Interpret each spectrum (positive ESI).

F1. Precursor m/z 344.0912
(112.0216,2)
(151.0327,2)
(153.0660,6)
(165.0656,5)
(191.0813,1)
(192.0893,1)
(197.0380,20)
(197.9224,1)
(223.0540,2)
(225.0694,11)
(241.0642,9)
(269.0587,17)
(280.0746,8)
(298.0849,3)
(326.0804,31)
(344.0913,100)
Neutral losses: H2O to 326.0804, CH2O2 + H2O to 280.0746, C2H5NO2 to 269.0587. C13H18N3O6S+; most likely C13H17N3O6S as [M+H]+. No structure assigned. (p = 0.72). Retention 2.6 min.

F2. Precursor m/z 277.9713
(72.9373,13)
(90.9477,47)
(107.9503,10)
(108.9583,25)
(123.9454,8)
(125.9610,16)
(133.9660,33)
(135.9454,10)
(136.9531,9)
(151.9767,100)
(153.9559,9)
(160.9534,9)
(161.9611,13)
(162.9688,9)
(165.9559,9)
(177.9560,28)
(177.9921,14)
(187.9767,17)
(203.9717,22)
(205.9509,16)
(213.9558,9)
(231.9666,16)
Reads as inorganic or metal-containing ion. (p = 0.80). Retention 2.6 min.

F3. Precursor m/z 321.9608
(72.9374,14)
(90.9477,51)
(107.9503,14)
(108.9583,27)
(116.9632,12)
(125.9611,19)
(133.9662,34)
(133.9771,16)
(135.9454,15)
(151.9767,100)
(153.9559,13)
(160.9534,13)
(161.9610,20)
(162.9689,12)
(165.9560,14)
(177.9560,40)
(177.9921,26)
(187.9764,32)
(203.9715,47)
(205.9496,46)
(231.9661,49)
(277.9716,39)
Reads as inorganic or metal-containing ion. (p = 0.80). Retention 2.6 min.

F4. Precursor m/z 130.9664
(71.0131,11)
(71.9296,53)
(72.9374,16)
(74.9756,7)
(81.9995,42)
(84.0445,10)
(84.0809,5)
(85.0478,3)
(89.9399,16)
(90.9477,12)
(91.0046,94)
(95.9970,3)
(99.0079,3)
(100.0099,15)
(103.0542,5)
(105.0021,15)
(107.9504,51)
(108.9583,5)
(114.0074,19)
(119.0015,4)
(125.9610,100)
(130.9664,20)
Probably not a sample metabolite as such: iron adduct ion, FeC2H5NO2+. (p = 0.97). Retention 2.6 min.

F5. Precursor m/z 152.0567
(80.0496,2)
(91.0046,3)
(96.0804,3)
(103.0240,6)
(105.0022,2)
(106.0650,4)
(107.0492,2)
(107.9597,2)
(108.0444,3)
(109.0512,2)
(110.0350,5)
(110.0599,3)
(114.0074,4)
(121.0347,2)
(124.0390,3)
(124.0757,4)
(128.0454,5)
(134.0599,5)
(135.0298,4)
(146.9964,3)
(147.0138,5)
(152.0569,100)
Neutral losses: NH3 to 135.0298, HNCO to 109.0512. Fragments: 135.0298 C5H3N4O+, 110.0350 C4H4N3O+. Composition C5H6N5O+; not identified further. Retention 2.7 min.

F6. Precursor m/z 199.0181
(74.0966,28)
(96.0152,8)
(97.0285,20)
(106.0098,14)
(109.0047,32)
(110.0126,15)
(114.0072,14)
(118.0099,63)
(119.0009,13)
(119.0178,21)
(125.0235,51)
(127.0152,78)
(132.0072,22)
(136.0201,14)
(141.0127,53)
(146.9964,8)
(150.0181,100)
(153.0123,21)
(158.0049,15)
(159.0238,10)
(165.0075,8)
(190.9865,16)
Neutral losses: CH2O2 to 153.0123. Fragments with one fitting formula: 125.0235 C6H5O3+, 97.0285 C5H5O2+. Retention 2.7 min.

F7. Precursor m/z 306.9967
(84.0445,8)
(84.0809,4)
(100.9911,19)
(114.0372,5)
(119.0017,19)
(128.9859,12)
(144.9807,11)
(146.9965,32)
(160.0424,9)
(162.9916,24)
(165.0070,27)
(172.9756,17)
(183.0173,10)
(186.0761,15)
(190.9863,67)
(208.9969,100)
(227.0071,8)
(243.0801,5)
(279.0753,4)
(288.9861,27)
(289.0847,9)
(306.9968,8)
Probably not a sample metabolite as such: calcium adduct ion, CaC8H11O10+. (p = 0.92). Retention 2.7 min.

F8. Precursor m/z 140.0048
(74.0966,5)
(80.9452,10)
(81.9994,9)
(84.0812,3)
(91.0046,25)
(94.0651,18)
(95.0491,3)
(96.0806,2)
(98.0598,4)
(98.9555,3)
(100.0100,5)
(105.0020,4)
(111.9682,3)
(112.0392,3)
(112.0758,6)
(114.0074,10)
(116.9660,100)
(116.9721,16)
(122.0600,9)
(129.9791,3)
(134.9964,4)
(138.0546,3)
No annotation. Retention 2.8 min.

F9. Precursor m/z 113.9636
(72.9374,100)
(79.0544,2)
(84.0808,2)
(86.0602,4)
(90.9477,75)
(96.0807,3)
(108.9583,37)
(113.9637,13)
Probably not a sample metabolite as such: iron adduct ion, FeC2H4NO+. (p = 0.97). Retention 2.8 min.

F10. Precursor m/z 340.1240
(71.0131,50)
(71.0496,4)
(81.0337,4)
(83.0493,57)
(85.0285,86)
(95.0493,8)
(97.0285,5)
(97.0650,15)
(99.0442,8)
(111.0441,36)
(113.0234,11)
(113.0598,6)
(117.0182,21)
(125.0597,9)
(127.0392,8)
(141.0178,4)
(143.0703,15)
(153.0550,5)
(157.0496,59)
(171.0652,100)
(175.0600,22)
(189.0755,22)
Assigned ions: 171.0652 C8H11O4+, 157.0496 C7H9O4+, 85.0285 C4H5O2+. C12H22NO10+; most likely C12H18O10 as [M+NH4]+. No structure assigned. (p = 0.76). Retention 2.8 min.
Candidates for C12H18O10 [M+NH4]+, with the chance of each: 17% Lepidimoic acid, CC1OC(O)C(OC2OC(C(=O)O)=CC(O)C2O)C(O)C1O; 3% CC(O)C(O)C(O)C(C=O)OC1OC(C(=O)O)=CC(O)C1O; 80% none of these

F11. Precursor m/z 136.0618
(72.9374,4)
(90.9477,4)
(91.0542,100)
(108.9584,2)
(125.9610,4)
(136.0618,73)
Composition C5H6N5+; not identified further. Much of the strong signal is not assigned to this ion. Retention 2.9 min.

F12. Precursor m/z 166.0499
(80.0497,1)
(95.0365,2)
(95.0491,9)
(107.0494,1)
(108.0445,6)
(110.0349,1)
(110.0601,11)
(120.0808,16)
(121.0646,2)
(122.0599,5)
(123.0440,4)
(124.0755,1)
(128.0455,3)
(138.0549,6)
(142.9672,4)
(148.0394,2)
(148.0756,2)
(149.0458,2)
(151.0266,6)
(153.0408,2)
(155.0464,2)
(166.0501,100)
Neutral losses: CO to 138.0549, HNCO to 123.0440, CO2 to 122.0599. Fragments: 110.0601 C6H8NO+, 95.0491 C6H7O+. C8H8NO3+; most likely C8H7NO3 as [M+H]+. No structure assigned. (p = 0.86). Retention 2.9 min.
Candidates for C8H7NO3 [M+H]+, with the chance of each: 45% Coixol, COc1ccc2nc(O)oc2c1; 11% 5-methoxy-3H-1,3-benzoxazol-2-one, COc1ccc2oc(=O)[nH]c2c1; 44% none of these

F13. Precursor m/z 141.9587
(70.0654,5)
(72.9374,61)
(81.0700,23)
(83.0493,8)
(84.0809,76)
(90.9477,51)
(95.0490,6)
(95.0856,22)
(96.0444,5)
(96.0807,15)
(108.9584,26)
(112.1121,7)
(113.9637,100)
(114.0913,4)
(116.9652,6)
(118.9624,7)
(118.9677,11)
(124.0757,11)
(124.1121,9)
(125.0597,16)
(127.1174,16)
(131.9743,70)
Reads as inorganic or metal-containing ion. (p = 0.80). Retention 2.9 min.

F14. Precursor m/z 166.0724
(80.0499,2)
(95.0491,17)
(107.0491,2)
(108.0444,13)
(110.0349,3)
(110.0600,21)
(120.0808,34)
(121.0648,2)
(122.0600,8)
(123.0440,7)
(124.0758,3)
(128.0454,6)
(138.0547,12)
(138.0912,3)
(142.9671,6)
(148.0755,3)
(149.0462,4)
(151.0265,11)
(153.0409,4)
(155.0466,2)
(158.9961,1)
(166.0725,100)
Neutral losses: NH3 to 149.0462. C6H8N5O+; most likely C6H7N5O as [M+H]+. No structure assigned. Retention 2.9 min.

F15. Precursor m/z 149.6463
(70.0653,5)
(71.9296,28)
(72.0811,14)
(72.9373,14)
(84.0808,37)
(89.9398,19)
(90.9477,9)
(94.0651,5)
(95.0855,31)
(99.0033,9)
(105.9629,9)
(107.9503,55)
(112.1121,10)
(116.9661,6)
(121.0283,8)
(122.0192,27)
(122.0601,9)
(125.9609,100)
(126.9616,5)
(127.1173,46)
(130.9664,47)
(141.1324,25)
No confident match or formula. Retention 2.9 min.

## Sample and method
Species: Solanum lycopersicum
Instrument: Q Exactive
Study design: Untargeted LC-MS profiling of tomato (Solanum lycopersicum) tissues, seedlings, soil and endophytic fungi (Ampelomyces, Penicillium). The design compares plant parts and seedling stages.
Sample metadata: method: Scherzo column, positive ESI, Q Exactive; time: 1 days post planting; extract: methanol-water (1:1); material: Seedling
Study: Tomato Endophyte Positive Mode
Accession: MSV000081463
